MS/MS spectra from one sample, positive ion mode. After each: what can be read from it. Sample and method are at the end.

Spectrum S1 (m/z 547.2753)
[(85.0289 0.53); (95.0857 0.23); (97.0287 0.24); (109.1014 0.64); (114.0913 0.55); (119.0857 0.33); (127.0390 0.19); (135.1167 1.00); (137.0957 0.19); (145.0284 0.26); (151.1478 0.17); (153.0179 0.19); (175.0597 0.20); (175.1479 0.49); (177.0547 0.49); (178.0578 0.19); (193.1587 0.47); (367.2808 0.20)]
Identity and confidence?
Fragments with one fitting formula: 135.1167 C10H15+, 127.0390 C6H7O3+, 119.0857 C9H11+, 114.0913 C6H12NO+, 109.1014 C8H13+, 97.0287 C5H5O2+, 95.0857 C7H11+, 85.0289 C4H5O2+. No confident formula. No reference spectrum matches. RT = 2.6 min

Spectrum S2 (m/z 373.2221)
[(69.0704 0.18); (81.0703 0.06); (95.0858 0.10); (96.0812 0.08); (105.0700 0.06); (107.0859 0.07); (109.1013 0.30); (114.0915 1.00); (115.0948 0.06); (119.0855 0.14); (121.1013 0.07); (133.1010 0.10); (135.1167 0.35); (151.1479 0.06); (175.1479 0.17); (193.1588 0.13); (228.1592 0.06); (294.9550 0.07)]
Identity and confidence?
Fragments with one fitting formula: 151.1479 C11H19+, 135.1167 C10H15+, 133.1010 C10H13+, 121.1013 C9H13+, 119.0855 C9H11+, 114.0915 C6H12NO+, 109.1013 C8H13+, 107.0859 C8H11+, 105.0700 C8H9+, 96.0812 C6H10N+, 95.0858 C7H11+, 81.0703 C6H9+, 69.0704 C5H9+. No confident formula. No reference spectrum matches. RT = 2.6 min

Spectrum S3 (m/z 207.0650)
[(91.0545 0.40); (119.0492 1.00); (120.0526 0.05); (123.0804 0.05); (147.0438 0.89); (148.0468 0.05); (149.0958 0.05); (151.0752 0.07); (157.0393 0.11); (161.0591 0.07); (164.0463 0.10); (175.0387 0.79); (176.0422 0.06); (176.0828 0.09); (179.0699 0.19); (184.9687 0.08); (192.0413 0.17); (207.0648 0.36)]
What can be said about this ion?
Fragments with one fitting formula: 91.0545 C7H7+. Possible markers: 91.0545 (benzyl or tropylium). No confident formula. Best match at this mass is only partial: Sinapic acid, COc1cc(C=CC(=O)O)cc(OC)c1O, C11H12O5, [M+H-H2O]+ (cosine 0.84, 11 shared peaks). RT = 2.6 min

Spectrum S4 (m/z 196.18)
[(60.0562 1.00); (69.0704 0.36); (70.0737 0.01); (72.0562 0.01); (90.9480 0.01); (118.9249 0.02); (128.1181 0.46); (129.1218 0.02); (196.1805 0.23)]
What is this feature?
Fragments with one fitting formula: 128.1181 C6H14N3+, 69.0704 C5H9+. No confident formula. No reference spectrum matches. RT = 2.6 min

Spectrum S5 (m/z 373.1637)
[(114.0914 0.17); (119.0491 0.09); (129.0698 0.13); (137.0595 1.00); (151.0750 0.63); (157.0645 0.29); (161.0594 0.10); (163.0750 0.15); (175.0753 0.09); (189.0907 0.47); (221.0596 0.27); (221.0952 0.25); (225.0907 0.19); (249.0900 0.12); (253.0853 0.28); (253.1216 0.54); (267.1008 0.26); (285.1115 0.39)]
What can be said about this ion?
Fragments with one fitting formula: 129.0698 C10H9+, 114.0914 C6H12NO+. No confident formula. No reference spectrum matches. RT = 2.7 min

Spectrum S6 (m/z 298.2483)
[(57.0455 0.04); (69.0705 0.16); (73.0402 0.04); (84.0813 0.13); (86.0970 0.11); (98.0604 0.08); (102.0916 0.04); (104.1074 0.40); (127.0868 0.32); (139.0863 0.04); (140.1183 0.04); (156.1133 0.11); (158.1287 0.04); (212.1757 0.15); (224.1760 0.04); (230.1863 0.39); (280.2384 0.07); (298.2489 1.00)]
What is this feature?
Fragments with one fitting formula: 158.1287 C7H16N3O+, 156.1133 C7H14N3O+, 140.1183 C7H14N3+, 127.0868 C6H11N2O+, 104.1074 C5H14NO+, 102.0916 C5H12NO+, 98.0604 C5H8NO+, 86.0970 C5H12N+, 84.0813 C5H10N+, 73.0402 C2H5N2O+, 69.0705 C5H9+. Possible markers: 104.1074 (choline), 86.0970 (leucine or isoleucine immonium), 84.0813 (lysine or pipecolate immonium). No confident formula. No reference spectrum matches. RT = 2.7 min

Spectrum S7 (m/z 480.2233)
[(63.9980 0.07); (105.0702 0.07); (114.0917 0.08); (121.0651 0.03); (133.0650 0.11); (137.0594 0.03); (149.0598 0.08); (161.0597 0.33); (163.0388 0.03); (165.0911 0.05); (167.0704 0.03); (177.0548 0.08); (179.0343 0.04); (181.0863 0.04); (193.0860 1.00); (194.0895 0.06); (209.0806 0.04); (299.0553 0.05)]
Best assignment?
Fragments with one fitting formula: 114.0917 C6H12NO+, 105.0702 C8H9+. No confident formula. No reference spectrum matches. RT = 2.7 min

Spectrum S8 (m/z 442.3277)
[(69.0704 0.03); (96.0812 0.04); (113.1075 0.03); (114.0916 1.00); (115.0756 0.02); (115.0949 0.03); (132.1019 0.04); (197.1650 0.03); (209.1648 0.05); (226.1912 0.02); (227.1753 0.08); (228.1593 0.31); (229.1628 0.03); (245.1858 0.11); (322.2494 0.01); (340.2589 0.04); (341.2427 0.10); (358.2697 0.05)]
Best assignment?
Fragments with one fitting formula: 114.0916 C6H12NO+. No confident formula. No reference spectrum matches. RT = 2.7 min

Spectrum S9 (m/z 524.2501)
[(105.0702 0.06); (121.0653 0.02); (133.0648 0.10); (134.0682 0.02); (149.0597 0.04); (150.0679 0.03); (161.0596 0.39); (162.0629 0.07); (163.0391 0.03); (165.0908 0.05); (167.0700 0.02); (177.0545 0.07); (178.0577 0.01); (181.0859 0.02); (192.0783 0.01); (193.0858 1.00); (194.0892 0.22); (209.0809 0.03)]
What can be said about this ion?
Fragments with one fitting formula: 105.0702 C8H9+. No confident formula. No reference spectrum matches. RT = 2.7 min

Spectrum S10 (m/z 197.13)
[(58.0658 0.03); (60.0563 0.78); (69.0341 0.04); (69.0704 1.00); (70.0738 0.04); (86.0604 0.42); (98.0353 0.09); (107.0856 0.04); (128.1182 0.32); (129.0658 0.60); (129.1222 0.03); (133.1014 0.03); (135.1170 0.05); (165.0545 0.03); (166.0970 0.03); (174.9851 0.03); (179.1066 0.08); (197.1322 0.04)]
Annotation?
Fragments with one fitting formula: 129.0658 C5H9N2O2+, 86.0604 C4H8NO+, 69.0704 C5H9+. No confident formula. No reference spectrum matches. RT = 2.8 min

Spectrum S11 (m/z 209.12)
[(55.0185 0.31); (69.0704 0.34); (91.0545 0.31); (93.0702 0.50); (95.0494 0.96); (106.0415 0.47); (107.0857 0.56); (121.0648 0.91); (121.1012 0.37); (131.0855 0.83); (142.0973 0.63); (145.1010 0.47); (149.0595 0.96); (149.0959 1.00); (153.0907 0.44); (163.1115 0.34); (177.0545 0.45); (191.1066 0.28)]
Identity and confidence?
No confident formula. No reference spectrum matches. RT = 2.8 min

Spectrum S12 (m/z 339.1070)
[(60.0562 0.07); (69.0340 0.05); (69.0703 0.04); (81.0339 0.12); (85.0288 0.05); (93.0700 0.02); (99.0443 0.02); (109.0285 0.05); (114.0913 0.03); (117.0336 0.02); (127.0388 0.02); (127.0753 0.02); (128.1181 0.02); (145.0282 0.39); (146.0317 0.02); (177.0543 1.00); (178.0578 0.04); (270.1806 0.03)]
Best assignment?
Fragments with one fitting formula: 109.0285 C6H5O2+, 81.0339 C5H5O+, 69.0340 C4H5O+. No confident formula. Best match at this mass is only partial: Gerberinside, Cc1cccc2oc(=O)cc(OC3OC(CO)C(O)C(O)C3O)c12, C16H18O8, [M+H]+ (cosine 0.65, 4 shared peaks). RT = 2.8 min

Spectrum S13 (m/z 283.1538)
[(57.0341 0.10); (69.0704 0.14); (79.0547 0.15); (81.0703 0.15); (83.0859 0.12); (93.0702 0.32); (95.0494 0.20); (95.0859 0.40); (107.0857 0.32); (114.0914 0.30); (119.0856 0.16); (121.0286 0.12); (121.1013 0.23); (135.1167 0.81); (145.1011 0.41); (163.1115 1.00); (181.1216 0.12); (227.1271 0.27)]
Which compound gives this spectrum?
Fragments with one fitting formula: 145.1011 C11H13+, 135.1167 C10H15+, 121.1013 C9H13+, 119.0856 C9H11+, 114.0914 C6H12NO+, 107.0857 C8H11+, 95.0859 C7H11+, 95.0494 C6H7O+, 93.0702 C7H9+, 83.0859 C6H11+, 81.0703 C6H9+, 79.0547 C6H7+, 69.0704 C5H9+, 57.0341 C3H5O+. No confident formula. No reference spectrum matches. RT = 2.8 min

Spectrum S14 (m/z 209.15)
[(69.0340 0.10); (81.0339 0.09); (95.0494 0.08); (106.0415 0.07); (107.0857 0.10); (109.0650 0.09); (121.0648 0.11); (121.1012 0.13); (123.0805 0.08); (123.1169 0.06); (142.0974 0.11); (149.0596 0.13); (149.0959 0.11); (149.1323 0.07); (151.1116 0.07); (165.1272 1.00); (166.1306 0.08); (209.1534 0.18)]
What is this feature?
No confident formula. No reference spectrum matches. RT = 2.8 min

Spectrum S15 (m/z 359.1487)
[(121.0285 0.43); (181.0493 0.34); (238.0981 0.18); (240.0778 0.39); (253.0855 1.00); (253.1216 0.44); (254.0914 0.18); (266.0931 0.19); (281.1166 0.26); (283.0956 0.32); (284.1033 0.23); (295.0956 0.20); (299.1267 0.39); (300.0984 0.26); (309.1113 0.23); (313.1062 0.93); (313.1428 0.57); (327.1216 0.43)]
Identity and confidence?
No confident formula. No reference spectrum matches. RT = 2.8 min

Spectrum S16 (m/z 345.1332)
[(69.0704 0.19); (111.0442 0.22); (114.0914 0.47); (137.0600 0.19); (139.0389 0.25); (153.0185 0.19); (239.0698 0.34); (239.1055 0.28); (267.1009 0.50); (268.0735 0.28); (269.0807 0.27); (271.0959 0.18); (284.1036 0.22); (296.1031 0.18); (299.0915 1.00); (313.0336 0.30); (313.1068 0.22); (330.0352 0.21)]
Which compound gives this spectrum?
Fragments with one fitting formula: 139.0389 C7H7O3+, 114.0914 C6H12NO+, 111.0442 C6H7O2+, 69.0704 C5H9+. No confident formula. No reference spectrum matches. RT = 2.8 min

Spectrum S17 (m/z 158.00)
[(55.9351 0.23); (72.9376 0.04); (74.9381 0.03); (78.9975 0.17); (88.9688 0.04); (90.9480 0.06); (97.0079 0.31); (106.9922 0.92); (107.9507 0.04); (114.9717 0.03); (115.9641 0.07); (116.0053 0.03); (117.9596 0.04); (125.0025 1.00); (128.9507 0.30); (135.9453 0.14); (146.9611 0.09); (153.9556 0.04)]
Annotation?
Likely inorganic or metal-containing ion. Confidence 0.80. RT = 2.8 min

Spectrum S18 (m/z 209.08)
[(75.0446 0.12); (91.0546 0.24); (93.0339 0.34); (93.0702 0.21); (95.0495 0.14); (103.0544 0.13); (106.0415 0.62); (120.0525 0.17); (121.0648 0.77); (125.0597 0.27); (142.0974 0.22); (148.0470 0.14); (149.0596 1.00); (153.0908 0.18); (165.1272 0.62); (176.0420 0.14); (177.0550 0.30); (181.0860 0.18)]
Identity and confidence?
Fragments with one fitting formula: 142.0974 C6H12N3O+, 125.0597 C7H9O2+, 121.0648 C8H9O+, 103.0544 C8H7+, 95.0495 C6H7O+, 93.0702 C7H9+, 93.0339 C6H5O+, 91.0546 C7H7+, 75.0446 C3H7O2+. Possible markers: 91.0546 (benzyl or tropylium). No confident formula. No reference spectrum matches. RT = 2.9 min

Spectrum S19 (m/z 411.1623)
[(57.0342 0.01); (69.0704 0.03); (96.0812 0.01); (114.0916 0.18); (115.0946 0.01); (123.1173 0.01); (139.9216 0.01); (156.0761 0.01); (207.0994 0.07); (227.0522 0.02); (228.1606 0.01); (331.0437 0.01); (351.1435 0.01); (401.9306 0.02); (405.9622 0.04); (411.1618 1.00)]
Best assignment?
Fragments with one fitting formula: 114.0916 C6H12NO+, 96.0812 C6H10N+, 69.0704 C5H9+. No confident formula. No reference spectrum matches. RT = 2.9 min

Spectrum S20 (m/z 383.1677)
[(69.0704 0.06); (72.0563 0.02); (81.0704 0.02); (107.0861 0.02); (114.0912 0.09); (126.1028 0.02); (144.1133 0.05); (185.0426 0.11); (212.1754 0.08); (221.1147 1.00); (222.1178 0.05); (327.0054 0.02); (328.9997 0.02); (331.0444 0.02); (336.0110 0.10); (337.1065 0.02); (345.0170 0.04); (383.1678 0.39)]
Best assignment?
Fragments with one fitting formula: 114.0912 C6H12NO+, 69.0704 C5H9+. No confident formula. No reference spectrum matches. RT = 2.9 min

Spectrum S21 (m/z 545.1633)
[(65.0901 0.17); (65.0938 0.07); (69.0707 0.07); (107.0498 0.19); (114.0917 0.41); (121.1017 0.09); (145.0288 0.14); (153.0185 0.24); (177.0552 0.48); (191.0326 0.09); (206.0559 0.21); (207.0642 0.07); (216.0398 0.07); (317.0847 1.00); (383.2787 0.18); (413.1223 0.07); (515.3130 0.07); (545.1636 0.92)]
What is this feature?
Fragments with one fitting formula: 121.1017 C9H13+, 114.0917 C6H12NO+, 107.0498 C7H7O+. No confident formula. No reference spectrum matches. RT = 2.9 min

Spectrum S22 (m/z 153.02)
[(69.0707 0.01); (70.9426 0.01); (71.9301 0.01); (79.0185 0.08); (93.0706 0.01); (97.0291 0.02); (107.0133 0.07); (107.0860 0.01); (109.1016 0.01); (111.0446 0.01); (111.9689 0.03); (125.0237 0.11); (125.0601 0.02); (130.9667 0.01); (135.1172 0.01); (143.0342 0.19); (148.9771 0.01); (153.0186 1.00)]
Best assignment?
Fragments with one fitting formula: 125.0237 C6H5O3+, 97.0291 C5H5O2+, 79.0185 C5H3O+. No confident formula. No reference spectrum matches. RT = 2.9 min

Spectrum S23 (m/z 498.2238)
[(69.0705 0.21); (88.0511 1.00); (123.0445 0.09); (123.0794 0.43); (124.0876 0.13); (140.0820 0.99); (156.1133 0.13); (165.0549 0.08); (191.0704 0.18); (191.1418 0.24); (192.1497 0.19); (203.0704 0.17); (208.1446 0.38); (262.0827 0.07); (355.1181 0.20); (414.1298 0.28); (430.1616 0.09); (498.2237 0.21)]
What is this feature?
Fragments with one fitting formula: 156.1133 C7H14N3O+, 140.0820 C6H10N3O+, 124.0876 C6H10N3+, 123.0445 C7H7O2+, 69.0705 C5H9+. No confident formula. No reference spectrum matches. RT = 2.9 min

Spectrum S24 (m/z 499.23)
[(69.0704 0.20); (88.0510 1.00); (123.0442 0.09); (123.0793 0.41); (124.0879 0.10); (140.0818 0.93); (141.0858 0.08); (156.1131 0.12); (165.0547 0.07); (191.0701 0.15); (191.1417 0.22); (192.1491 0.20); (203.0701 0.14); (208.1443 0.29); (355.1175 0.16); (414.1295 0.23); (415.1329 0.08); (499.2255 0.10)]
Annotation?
Fragments with one fitting formula: 156.1131 C7H14N3O+, 140.0818 C6H10N3O+, 123.0442 C7H7O2+, 69.0704 C5H9+. No confident formula. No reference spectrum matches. RT = 3.0 min

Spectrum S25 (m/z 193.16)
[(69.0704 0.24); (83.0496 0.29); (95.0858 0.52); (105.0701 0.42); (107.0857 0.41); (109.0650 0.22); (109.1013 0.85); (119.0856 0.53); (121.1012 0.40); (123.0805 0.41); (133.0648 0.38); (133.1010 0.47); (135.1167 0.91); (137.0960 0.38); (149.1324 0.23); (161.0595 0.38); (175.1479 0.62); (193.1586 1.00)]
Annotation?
Fragments with one fitting formula: 149.1324 C11H17+, 137.0960 C9H13O+, 135.1167 C10H15+, 133.1010 C10H13+, 123.0805 C8H11O+, 121.1012 C9H13+, 119.0856 C9H11+, 109.1013 C8H13+, 109.0650 C7H9O+, 107.0857 C8H11+, 105.0701 C8H9+, 95.0858 C7H11+, 83.0496 C5H7O+, 69.0704 C5H9+. No confident formula. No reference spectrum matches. RT = 3.0 min

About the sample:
Sample origin: Euphorbiaceae
Mass spectrometer: Q-Exactive Plus
Preparation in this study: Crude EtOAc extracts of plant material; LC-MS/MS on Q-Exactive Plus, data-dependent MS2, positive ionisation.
Setting: New Caledonia
Method: Q-Exactive Plus, ddMS2, positive mode
Extract: ethyl acetate
Material: plant crude extract
Data set: New Caledonian Euphorbiaceae part2
Accession: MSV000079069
